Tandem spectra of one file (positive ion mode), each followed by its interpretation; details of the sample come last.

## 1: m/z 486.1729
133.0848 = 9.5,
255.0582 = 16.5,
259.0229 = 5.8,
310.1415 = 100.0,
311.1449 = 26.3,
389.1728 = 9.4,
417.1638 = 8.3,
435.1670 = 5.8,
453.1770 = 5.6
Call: Ion C23H29NNaO9+, likely [M+Na]+ of C23H29NO9; structure open. Another ion of the same compound would help confirm this. (p = 0.84). Observed at 283 s.
Fragment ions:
- m/z 259.0229 C13H7O6+
- m/z 133.0848 C6H13O3+

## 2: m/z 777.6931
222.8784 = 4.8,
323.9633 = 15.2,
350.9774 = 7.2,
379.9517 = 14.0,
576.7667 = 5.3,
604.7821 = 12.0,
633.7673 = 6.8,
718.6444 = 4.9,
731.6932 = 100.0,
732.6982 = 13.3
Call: Tentative composition C47H94NaO6+. This scan alone may not settle the call. Observed at 316 s.

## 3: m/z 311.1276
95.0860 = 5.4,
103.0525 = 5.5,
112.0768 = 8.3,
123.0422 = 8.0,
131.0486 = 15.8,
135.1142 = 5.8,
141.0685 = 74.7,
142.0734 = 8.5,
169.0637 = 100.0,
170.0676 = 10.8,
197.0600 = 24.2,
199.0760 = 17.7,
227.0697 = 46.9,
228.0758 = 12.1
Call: Tentative composition C19H19O4+. This spectrum alone may not be enough to confirm it. (p = 0.68). Observed at 394 s.
Fragment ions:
- m/z 227.0697 C14H11O3+
- m/z 197.0600 C13H9O2+
- m/z 169.0637 C12H9O+
- m/z 141.0685 C11H9+
- m/z 131.0486 C9H7O+
- m/z 95.0860 C7H11+

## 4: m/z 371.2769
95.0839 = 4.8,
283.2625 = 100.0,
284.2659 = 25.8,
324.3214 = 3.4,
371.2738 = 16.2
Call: Candidate ion formulas, none certain: C21H39O5+, score 0.12. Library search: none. Observed at 453 s.

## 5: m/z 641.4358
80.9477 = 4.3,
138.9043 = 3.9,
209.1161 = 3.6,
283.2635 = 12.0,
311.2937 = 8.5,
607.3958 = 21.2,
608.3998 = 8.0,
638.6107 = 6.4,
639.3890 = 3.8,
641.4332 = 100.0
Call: Candidate ion formulas, none certain: C32H66O10P+, score 0.10. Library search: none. Observed at 551 s.

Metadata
Organism: Homo sapiens
Mass spectrometer: maXis
Preparation in this study: Plasma extracts analysed by reversed-phase C18 LC-MS/MS on a maXis QTOF in positive mode.
Sample metadata: method: C18 reversed phase, positive mode, maXis QTOF; material: blood plasma
Study: ONR - Human-Plasma - QTOF
